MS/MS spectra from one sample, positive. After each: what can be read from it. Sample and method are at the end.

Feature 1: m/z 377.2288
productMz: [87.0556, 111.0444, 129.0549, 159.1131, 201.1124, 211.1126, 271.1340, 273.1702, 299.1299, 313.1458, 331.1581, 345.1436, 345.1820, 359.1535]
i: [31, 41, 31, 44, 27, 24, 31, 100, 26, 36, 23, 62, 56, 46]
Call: Ion formula probably C17H33N2O7+. Another ion of the same compound would help confirm this. It comes off at 5.1 min.

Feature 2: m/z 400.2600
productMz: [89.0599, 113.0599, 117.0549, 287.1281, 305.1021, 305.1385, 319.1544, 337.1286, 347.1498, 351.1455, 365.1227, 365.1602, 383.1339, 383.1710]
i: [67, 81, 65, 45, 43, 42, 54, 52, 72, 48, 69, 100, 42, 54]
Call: Low-mass fragments fit 117.0549 C5H9O3+, 113.0599 C6H9O2+, 89.0599 C4H9O2+. Formula: undetermined. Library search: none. It comes off at 5.2 min.

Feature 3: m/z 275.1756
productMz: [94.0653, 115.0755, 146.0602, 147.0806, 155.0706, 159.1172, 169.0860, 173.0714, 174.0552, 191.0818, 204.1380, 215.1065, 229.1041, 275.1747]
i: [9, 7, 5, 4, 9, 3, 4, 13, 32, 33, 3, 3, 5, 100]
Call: Ion formula probably C16H23N2O2+. Another ion of the same compound would help confirm this. It comes off at 5.4 min.

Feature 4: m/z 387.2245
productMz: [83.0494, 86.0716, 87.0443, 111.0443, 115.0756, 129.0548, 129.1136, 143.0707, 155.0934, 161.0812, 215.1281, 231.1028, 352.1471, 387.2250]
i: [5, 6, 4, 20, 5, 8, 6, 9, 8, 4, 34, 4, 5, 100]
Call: Low-mass fragments fit 155.0934 C6H11N4O+, 143.0707 C7H11O3+, 111.0443 C6H7O2+. Ranked ion formulas (unconfirmed): C17H31N4O6+, score 0.30. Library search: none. It comes off at 5.4 min.

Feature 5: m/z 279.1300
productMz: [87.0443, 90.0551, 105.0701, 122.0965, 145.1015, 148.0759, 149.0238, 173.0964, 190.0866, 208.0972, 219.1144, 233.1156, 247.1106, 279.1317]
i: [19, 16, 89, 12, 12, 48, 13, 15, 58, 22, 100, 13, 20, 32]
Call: Low-mass fragments fit 105.0701 C8H9+, 90.0551 C3H8NO2+, 87.0443 C4H7O2+. Formula: undetermined. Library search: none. It comes off at 5.5 min.

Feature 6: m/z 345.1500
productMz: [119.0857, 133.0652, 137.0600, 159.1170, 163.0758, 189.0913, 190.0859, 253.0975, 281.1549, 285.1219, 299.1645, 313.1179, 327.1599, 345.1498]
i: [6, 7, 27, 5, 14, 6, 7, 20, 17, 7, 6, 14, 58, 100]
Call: Low-mass fragments fit 159.1170 C12H15+, 137.0600 C8H9O2+, 119.0857 C9H11+. Formula: undetermined. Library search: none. It comes off at 5.6 min.

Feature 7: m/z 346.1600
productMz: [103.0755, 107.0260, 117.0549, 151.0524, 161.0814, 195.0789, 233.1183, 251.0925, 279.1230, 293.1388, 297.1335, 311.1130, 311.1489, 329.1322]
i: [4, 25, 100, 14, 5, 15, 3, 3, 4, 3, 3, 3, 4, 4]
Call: Low-mass fragments fit 161.0814 C7H13O4+, 117.0549 C5H9O3+. Formula: undetermined. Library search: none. It comes off at 5.7 min.

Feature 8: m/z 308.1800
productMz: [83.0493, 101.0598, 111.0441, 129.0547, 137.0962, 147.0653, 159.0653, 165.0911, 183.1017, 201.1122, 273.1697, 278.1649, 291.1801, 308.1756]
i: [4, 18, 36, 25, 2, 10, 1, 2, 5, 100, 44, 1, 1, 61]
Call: Low-mass fragments fit 147.0653 C6H11O4+, 129.0547 C6H9O3+, 101.0598 C5H9O2+. Formula: undetermined. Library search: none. It comes off at 6.0 min.

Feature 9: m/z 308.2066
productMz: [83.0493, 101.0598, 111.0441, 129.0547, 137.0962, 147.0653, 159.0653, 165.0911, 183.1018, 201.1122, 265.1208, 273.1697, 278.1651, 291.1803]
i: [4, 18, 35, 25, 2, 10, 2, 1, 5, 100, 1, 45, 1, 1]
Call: Mass differences fit H2O + NH3 to 273.1697. Assigned ions: 273.1697 C14H25O5+, 147.0653 C6H11O4+, 129.0547 C6H9O3+, 111.0441 C6H7O2+, 101.0598 C5H9O2+, 83.0493 C5H7O+. Ion formula C14H30NO6+; adduct and structure open. Likely class: Fatty Acyls. It comes off at 6.0 min.

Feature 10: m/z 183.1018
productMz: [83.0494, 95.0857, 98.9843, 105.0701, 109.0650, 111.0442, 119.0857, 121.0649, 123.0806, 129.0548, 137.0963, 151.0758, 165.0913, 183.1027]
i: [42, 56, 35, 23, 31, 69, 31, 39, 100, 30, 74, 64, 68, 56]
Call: Mass differences fit H2O to 165.0913, CH4O to 151.0758, CH2O2 to 137.0963, C2H4O2 to 123.0806. Ion formula C10H15O3+; adduct and structure open. This scan alone may not settle the call. It comes off at 6.0 min.

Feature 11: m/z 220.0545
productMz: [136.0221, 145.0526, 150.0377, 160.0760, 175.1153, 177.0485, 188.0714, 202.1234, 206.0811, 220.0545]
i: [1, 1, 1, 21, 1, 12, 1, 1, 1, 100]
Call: Mass differences fit HNCO to 177.0485. Ranked ion formulas (unconfirmed): C10H10N3OS+, score 0.78. If right, neutral C10H9N3OS, [M+H]+. Assuming C10H10N3OS+: assigned ions: 177.0485 C9H9N2S+, 160.0760 C10H10NO+, 150.0377 C8H8NS+. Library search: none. It comes off at 6.1 min.

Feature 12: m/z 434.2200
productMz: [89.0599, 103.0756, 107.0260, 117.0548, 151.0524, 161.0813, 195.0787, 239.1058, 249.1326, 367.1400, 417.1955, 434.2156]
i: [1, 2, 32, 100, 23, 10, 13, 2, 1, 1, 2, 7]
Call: Low-mass fragments fit 161.0813 C7H13O4+, 117.0548 C5H9O3+. Formula: undetermined. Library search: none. It comes off at 6.1 min.

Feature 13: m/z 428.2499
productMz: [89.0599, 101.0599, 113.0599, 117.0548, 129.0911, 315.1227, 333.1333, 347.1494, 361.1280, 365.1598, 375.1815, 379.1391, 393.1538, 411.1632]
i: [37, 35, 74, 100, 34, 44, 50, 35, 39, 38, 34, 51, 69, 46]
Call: Ion formula C18H38NO10+; adduct and structure open. This scan alone may not settle the call. Some main peaks are unassigned, so the spectrum may be mixed. It comes off at 6.3 min.

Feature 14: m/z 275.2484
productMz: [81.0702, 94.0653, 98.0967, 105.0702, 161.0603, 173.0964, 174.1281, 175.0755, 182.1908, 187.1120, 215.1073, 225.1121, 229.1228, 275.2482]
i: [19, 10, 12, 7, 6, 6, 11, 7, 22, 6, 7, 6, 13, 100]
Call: Peaks explained: 182.1908 C12H24N+, 174.1281 C12H16N+, 98.0967 C6H12N+, 81.0702 C6H9+. Ion formula probably C18H31N2+. It comes off at 6.3 min.

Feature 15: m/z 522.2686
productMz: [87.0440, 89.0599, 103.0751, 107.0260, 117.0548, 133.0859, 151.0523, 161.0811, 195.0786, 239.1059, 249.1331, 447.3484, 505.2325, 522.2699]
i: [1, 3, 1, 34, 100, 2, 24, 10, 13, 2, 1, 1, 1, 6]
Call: Low-mass fragments fit 161.0811 C7H13O4+, 117.0548 C5H9O3+. Ranked ion formulas (unconfirmed): C20H45NO12P+, score 0.10. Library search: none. It comes off at 6.4 min.

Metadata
Source given for the study: environmental samples
Instrument: Q Exactive
Run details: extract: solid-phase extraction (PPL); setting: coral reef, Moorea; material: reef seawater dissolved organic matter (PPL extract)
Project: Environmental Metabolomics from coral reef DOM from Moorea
